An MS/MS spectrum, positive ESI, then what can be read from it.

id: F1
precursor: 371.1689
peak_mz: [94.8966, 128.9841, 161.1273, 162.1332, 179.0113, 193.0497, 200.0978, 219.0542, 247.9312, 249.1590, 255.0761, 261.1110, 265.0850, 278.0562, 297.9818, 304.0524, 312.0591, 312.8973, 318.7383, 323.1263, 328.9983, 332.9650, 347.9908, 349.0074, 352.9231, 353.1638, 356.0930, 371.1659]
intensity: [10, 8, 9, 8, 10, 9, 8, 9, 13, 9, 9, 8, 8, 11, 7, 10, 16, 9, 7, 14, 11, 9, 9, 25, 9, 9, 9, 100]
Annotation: Tentative composition C18H22F2N4NaO+. Another ion of the same compound would help confirm this. Retention time: 186 s.

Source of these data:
Source: Homo sapiens
Acquired on: impact
Study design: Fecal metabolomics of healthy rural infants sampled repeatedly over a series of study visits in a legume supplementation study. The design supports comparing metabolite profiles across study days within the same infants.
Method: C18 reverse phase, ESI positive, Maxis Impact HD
Time: day 24
Material: feces
Clinical group: healthy
Extract: ethanol-water (9:1)
Title: Malawi Legume Study
Tags: Stool, metabolomics
